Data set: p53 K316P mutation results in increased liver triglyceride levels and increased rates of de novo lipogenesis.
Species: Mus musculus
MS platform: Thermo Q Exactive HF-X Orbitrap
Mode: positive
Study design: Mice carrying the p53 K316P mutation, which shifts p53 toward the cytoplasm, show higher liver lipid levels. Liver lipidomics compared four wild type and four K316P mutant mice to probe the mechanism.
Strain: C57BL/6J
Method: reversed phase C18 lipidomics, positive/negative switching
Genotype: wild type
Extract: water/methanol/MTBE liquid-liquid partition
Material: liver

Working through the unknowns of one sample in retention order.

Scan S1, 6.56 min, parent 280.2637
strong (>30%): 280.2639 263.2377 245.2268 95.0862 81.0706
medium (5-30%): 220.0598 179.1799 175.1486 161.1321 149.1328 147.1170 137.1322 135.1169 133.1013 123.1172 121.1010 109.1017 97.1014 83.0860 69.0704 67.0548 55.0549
Ion formula C18H34NO+; adduct and structure open. Likely class: Fatty Acyls. Confidence 1.00.
Peak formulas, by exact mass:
55.0549 C4H7+
67.0548 C5H7+
69.0704 C5H9+
81.0706 C6H9+
83.0860 C6H11+
95.0862 C7H11+
97.1014 C7H13+
109.1017 C8H13+
121.1010 C9H13+
123.1172 C9H15+
133.1013 C10H13+
135.1169 C10H15+
137.1322 C10H17+
147.1170 C11H15+
149.1328 C11H17+
179.1799 C13H23+
245.2268 C18H29+
263.2377 C18H31O+
280.2639 C18H34NO+ (precursor)

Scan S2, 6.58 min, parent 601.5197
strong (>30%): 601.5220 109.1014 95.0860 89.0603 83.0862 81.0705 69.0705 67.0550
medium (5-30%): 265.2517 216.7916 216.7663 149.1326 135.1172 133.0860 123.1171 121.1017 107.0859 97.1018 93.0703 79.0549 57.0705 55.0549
Likely formula C39H70O5 ([M+H-H2O]+, ion C39H69O4+). Likely class: Glycerolipids. Confidence 0.88.
Peak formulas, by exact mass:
55.0549 C4H7+
57.0705 C4H9+
67.0550 C5H7+
69.0705 C5H9+
79.0549 C6H7+
81.0705 C6H9+
83.0862 C6H11+
93.0703 C7H9+
95.0860 C7H11+
97.1018 C7H13+
107.0859 C8H11+
109.1014 C8H13+
121.1017 C9H13+
123.1171 C9H15+
135.1172 C10H15+
149.1326 C11H17+
601.5220 C39H69O4+ (precursor)

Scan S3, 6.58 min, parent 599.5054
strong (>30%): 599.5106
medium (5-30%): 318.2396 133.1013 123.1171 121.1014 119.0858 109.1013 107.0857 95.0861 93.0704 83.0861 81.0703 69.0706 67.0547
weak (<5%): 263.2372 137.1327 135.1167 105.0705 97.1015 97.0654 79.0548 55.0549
Small ions: 137.1327 C10H17+, 135.1167 C10H15+, 133.1013 C10H13+, 123.1171 C9H15+, 121.1014 C9H13+, 119.0858 C9H11+, 109.1013 C8H13+, 107.0857 C8H11+, 105.0705 C8H9+, 97.1015 C7H13+, 97.0654 C6H9O+, 95.0861 C7H11+, 93.0704 C7H9+, 83.0861 C6H11+, 81.0703 C6H9+, 79.0548 C6H7+, 69.0706 C5H9+, 67.0547 C5H7+, 55.0549 C4H7+.

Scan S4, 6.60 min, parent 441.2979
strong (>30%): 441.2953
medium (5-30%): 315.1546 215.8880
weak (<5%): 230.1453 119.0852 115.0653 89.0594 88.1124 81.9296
Small ions: 89.0594 C4H9O2+, 88.1124 C5H14N+.

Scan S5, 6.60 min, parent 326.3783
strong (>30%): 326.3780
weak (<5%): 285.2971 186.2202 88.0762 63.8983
Best ion formula, uncertain: C22H48N+.

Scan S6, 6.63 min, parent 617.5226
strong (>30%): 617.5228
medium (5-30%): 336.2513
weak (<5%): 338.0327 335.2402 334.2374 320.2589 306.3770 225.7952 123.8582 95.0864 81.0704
Small ions: 95.0864 C7H11+, 81.0704 C6H9+.

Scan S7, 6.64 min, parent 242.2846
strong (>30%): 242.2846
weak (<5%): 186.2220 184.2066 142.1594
Likely Tetrabutylammonium, CCCC[N+](CCCC)(CCCC)CCCC or a close isomer (C16H36N, [M]+). Likely class: Organonitrogen compounds. Confidence 0.88.
Ranked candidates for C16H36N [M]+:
0.48 Tetrabutylammonium, CCCC[N+](CCCC)(CCCC)CCCC
0.52 other
Peak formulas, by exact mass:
142.1594 C9H20N+
184.2066 C12H26N+
186.2220 C12H28N+
242.2846 C16H36N+ (precursor)

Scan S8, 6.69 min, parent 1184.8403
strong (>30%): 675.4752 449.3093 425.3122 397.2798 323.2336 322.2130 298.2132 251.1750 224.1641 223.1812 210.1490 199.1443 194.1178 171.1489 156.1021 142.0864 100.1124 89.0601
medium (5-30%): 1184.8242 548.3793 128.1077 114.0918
Tentatively CC=CCC(C)C=C1C(=O)NC(CC)C(=O)N(C)CC(=O)N(C)C(CC(C)C)C(=O)NC(C(C)C)C(=O)N(C)C(CC(C)C)C(=O)NC(C)C(=O)NC(C)C(=O)N(C)C(CC(C)C)C(=O)N(C)C(CC(C)C)C(=O)N(C)C(C(C)C)C(=O)N1C or a related isomer (C62H109N11O11, [M+H]+). Confidence 0.52.
Ranked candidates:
0.21 CC=CCC(C)C=C1C(=O)NC(CC)C(=O)N(C)CC(=O)N(C)C(CC(C)C)C(=O)NC(C(C)C)C(=O)N(C)C(CC(C)C)C(=O)NC(C)C(=O)NC(C)C(=O)N(C)C(CC(C)C)C(=O)N(C)C(CC(C)C)C(=O)N(C)C(C(C)C)C(=O)N1C as [M+H]+
0.05 CC=CCC(C)C1CC(C)C2C(=O)N(C)C1C(=O)NC(CC)C(=O)N(C)CC(=O)N(C)C(CC(C)C)C(=O)NC(C(C)C)C(=O)N(C)C(CC(C)C)C(=O)NC(C)C(=O)NC(C)C(=O)N(C)C(CC(C)C)C(=O)N(C)C(CC(C)C)C(=O)N2C as [M+H]+
0.03 Isocyclosporin A, CC=CCC(C)C1OC(=O)C(C(C)C)N(C)C(=O)C(CC(C)C)N(C)C(=O)C(CC(C)C)N(C)C(=O)C(C)NC(=O)C(C)NC(=O)C(CC(C)C)N(C)C(=O)C(C(C)C)NC(=O)C(CC(C)C)N(C)C(=O)CN(C)C(=O)C(CC)NC(=O)C1NC as [M+H-H2O]+
0.71 other
Peak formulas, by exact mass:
100.1124 C6H14N+
114.0918 C6H12NO+
128.1077 C7H14NO+
142.0864 C7H12NO2+
156.1021 C8H14NO2+
171.1489 C9H19N2O+
194.1178 C11H16NO2+
199.1443 C10H19N2O2+
210.1490 C12H20NO2+
223.1812 C13H23N2O+
224.1641 C11H20N4O+•
251.1750 C12H21N5O+•
298.2132 C15H28N3O3+
322.2130 C17H28N3O3+
323.2336 C18H31N2O3+
